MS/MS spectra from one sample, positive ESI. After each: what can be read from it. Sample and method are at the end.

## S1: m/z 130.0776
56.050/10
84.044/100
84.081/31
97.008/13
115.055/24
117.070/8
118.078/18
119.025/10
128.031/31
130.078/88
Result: Low-mass fragments fit 117.070 C9H9+, 115.055 C9H7+. It comes off at 12.3 min.

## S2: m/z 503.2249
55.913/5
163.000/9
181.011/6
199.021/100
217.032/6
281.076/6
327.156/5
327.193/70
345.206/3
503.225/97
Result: C25H36NaO9+; most likely C25H36O9 as [M+Na]+. No structure assigned. Confidence 0.84. It comes off at 12.3 min.
Annotated peaks: m/z 503.225 C25H36NaO9+ precursor; m/z 327.193 C19H28NaO3+; m/z 327.156 C18H24NaO4+; m/z 217.032 C6H10NaO7+; m/z 199.021 C6H8NaO6+; m/z 181.011 C6H6NaO5+; m/z 163.000 C6H4NaO4+
Possible structures for C25H36O9 [M+Na]+ (probability): 11-Oxo-androsterone glucuronide, CC12CC(=O)C3C(CCC4CC(OC5OC(C(=O)O)C(O)C(O)C5O)CCC43C)C1CCC2=O: 0.21; none of these: 0.79

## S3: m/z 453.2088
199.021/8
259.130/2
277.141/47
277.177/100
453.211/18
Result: C21H34NaO9+; most likely C21H34O9 as [M+Na]+. No structure assigned. Confidence 0.86. It comes off at 12.3 min.
Annotated peaks: m/z 453.211 C21H34NaO9+ precursor; m/z 277.177 C15H26NaO3+; m/z 277.141 C14H22NaO4+; m/z 199.021 C6H8NaO6+

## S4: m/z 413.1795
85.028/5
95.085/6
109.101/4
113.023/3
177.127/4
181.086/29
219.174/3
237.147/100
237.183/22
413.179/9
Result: C18H30NaO9+; most likely C18H30O9 as [M+Na]+. No structure assigned. It comes off at 12.3 min.

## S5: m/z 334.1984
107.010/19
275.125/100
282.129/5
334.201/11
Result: Best ion formula, uncertain: C17H29NNaO4+. Confidence 0.88. It comes off at 12.4 min.
Annotated peaks: m/z 334.201 C17H29NNaO4+ precursor; m/z 275.125 C14H20NaO4+ loss of C3H9N; m/z 107.010 C4H4NaO2+

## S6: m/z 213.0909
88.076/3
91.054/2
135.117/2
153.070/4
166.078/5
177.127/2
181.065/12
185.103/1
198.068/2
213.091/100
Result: The ion is C14H13O2+. This scan alone may not settle the call. Confidence 0.96. It comes off at 12.5 min.
Annotated peaks: m/z 213.091 C14H13O2+ precursor; m/z 198.068 C13H10O2+•; m/z 181.065 C13H9O+ loss of CH4O; m/z 166.078 C13H10+•; m/z 153.070 C12H9+ loss of C2H4O2; m/z 91.054 C7H7+

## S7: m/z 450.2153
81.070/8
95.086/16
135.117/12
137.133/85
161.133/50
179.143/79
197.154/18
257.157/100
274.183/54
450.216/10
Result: Losses from the precursor: C6H8O6 to 274.183. Low-mass fragments fit 161.133 C12H17+, 137.133 C10H17+, 135.117 C10H15+, 95.086 C7H11+, 81.070 C6H9+. Tentative formulas, best first: C20H36NO8S+ (96% of fragment height). It comes off at 12.5 min.

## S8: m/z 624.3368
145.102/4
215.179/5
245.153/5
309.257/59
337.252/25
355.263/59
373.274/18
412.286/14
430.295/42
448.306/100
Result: C32H50NO11+; most likely C32H49NO11 as [M+H]+. No structure assigned. Likely class: Steroids and steroid derivatives. Confidence 0.89. It comes off at 12.5 min.
Annotated peaks: m/z 448.306 C26H42NO5+; m/z 430.295 C26H40NO4+; m/z 412.286 C26H38NO3+; m/z 373.274 C24H37O3+; m/z 355.263 C24H35O2+; m/z 337.252 C24H33O+; m/z 309.257 C23H33+; m/z 245.153 C16H21O2+; m/z 215.179 C16H23+; m/z 145.102 C11H13+

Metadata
Species: Homo sapiens
Treatment: nonsmokers
Method: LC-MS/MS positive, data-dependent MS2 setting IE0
Material: urine
Project: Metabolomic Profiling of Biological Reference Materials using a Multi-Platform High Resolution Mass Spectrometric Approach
